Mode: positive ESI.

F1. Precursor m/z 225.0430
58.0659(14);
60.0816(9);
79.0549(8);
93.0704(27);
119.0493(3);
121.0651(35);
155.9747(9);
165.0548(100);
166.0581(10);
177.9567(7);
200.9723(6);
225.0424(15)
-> Small ions: 121.0651 C8H9O+, 93.0704 C7H9+, 79.0549 C6H7+. Retention 93 s.

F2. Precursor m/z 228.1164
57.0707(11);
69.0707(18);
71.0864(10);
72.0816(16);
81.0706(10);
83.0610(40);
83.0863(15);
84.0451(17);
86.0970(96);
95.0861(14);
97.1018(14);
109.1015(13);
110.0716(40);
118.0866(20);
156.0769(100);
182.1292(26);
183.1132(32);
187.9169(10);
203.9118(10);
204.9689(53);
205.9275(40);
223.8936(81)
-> Small ions: 110.0716 C5H8N3+, 109.1015 C8H13+, 97.1018 C7H13+, 95.0861 C7H11+, 86.0970 C5H12N+, 84.0451 C4H6NO+, 83.0863 C6H11+, 83.0610 C4H7N2+, 81.0706 C6H9+, 72.0816 C4H10N+, 71.0864 C5H11+, 69.0707 C5H9+, 57.0707 C4H9+. Possible markers: 110.0716 (histidine immonium), 86.0970 (leucine or isoleucine immonium), 84.0451 (glutamate or glutamine fragment). Retention 94 s.

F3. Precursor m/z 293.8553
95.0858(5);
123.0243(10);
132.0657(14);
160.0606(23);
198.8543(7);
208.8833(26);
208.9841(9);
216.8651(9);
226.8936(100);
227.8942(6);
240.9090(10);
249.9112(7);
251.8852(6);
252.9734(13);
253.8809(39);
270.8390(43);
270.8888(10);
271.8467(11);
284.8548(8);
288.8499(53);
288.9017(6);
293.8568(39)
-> Reads as inorganic or metal-containing ion. Retention 95 s.

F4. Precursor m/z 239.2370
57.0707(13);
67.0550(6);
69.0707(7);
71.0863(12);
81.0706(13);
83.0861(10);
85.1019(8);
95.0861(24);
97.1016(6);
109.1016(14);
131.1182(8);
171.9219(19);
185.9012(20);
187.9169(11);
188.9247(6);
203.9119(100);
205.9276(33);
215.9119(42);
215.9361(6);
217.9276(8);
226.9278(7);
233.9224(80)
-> Best ion formula, uncertain: C16H31O+. Some main peaks are unassigned, so the spectrum may be mixed. Retention 96 s.

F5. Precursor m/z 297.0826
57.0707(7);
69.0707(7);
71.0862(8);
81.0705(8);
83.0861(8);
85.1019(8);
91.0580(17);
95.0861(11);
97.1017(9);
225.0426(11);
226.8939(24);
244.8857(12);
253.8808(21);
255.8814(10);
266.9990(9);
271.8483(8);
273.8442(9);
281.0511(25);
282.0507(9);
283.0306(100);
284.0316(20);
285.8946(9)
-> Small ions: 95.0861 C7H11+, 85.1019 C6H13+, 83.0861 C6H11+, 81.0705 C6H9+, 71.0862 C5H11+, 69.0707 C5H9+, 57.0707 C4H9+. Retention 96 s.

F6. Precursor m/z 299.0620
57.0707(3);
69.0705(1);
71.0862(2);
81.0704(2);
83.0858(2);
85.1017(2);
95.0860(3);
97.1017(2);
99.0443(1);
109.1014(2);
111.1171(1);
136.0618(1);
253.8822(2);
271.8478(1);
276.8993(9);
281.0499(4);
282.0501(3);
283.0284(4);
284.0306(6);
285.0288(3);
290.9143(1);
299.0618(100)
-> Small ions: 99.0443 C5H7O2+, 97.1017 C7H13+, 95.0860 C7H11+, 85.1017 C6H13+, 83.0858 C6H11+, 81.0704 C6H9+, 71.0862 C5H11+, 69.0705 C5H9+, 57.0707 C4H9+. Retention 98 s.

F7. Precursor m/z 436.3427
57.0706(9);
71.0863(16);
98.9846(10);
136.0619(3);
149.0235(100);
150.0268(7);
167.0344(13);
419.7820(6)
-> C26H46NO4+; most likely C26H42O4 as [M+NH4]+. No structure assigned. Retention 98 s.
Structure candidates for C26H42O4 [M+NH4]+, most likely first: Dinonyl phthalate, CCCCCCCCCOC(=O)c1ccccc1C(=O)OCCCCCCCCC 11% | Octyl decyl phthalate, CCCCCCCCCCOC(=O)c1ccccc1C(=O)OCCCCCCCC 5% | 1-O-heptyl 2-O-undecyl benzene-1,2-dicarboxylate, CCCCCCCCCCCOC(=O)c1ccccc1C(=O)OCCCCCCC 4% | bis(2-ethylheptyl) benzene-1,2-dicarboxylate, CCCCCC(CC)COC(=O)c1ccccc1C(=O)OCC(CC)CCCCC 3% | something else 77%
Fragment ions: 57.0706 C4H9+ | 71.0863 C5H11+ | 149.0235 C8H5O3+ | 167.0344 C8H7O4+

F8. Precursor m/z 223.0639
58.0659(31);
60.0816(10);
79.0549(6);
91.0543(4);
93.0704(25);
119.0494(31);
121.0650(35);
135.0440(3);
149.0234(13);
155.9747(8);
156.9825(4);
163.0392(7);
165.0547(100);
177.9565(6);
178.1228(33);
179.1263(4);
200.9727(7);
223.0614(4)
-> Small ions: 121.0650 C8H9O+, 93.0704 C7H9+, 79.0549 C6H7+, 58.0659 C3H8N+. Retention 99 s.

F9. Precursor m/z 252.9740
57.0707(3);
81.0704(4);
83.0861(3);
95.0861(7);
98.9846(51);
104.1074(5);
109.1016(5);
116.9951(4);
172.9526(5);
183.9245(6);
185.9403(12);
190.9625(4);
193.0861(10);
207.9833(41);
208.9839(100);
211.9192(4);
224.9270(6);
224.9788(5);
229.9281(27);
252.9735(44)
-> Reads as inorganic or metal-containing ion. Retention 100 s.

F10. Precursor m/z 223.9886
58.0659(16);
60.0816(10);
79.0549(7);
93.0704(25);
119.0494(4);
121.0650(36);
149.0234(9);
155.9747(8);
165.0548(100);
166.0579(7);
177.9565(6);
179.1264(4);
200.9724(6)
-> Not annotated. Retention 100 s.

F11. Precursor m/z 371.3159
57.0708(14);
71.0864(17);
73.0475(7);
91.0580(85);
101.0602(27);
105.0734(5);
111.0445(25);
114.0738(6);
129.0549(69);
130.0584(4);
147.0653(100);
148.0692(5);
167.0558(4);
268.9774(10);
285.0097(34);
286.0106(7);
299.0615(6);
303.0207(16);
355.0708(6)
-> [M+H]+ of C22H42O4; probably Di(2-ethylhexyl) adipate, CCCCC(CC)COC(=O)CCCCC(=O)OCC(CC)CCCC or a near isomer. Retention 102 s.
Structure candidates for C22H42O4 [M+H]+, most likely first: Di(2-ethylhexyl) adipate, CCCCC(CC)COC(=O)CCCCC(=O)OCC(CC)CCCC 36% | Dioctyl adipate, CCCCCCCCOC(=O)CCCCC(=O)OCCCCCCCC 7% | something else 57%
Fragment ions: 57.0708 C4H9+ | 71.0864 C5H11+ | 101.0602 C5H9O2+ | 111.0445 C6H7O2+ | 129.0549 C6H9O3+ | 147.0653 C6H11O4+

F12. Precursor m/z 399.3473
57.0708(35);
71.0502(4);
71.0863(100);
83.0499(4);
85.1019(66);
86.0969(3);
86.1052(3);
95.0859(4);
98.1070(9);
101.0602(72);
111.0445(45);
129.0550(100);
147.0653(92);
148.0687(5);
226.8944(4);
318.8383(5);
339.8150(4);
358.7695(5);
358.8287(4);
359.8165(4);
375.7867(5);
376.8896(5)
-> C24H47O4+; most likely C24H46O4 as [M+H]+. No structure assigned. Retention 102 s.
Structure candidates for C24H46O4 [M+H]+, most likely first: bis(7-methyloctyl) hexanedioate, CC(C)CCCCCCOC(=O)CCCCC(=O)OCCCCCCC(C)C 16% | dinonyl hexanedioate, CCCCCCCCCOC(=O)CCCCC(=O)OCCCCCCCCC 3% | something else 81%
Fragment ions: 57.0708 C4H9+ | 71.0863 C5H11+ | 85.1019 C6H13+ | 101.0602 C5H9O2+ | 111.0445 C6H7O2+ | 129.0550 C6H9O3+ | 147.0653 C6H11O4+

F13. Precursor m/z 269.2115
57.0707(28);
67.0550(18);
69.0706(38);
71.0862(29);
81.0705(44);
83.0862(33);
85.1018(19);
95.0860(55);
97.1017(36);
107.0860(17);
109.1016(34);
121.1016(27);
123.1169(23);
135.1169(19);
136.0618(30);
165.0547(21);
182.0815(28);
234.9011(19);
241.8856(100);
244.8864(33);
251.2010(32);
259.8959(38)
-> The ion is C16H29O3+. Retention 106 s.
Fragment ions: 57.0707 C4H9+ | 67.0550 C5H7+ | 69.0706 C5H9+ | 71.0862 C5H11+ | 81.0705 C6H9+ | 83.0862 C6H11+ | 85.1018 C6H13+ | 95.0860 C7H11+ | 97.1017 C7H13+ | 107.0860 C8H11+ | 109.1016 C8H13+ | 121.1016 C9H13+ | 123.1169 C9H15+ | 135.1169 C10H15+ | 251.2010 C16H27O2+

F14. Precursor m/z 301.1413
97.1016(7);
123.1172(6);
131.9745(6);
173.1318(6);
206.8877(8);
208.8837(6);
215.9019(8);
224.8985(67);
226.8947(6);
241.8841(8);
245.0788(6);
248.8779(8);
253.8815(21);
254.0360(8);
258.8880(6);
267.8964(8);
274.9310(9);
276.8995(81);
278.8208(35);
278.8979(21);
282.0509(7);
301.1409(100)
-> The ion is C16H22NaO4+. This ion alone may not settle the call. Retention 107 s.

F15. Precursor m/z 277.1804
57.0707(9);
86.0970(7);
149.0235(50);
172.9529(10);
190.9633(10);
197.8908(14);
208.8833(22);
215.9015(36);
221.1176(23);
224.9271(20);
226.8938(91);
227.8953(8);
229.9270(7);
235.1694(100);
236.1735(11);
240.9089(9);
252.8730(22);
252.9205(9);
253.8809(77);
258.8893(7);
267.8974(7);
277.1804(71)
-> Best ion formula, uncertain: C17H25O3+. Some main peaks are unassigned, so the spectrum may be mixed. Retention 111 s.

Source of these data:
Species: Mus musculus
Acquired on: Q Exactive Plus
Study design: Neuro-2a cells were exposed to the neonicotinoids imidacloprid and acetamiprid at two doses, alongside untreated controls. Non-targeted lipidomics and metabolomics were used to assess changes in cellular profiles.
Treatment: acetamiprid
Strain: Neuro-2a
Material: cells
Dataset: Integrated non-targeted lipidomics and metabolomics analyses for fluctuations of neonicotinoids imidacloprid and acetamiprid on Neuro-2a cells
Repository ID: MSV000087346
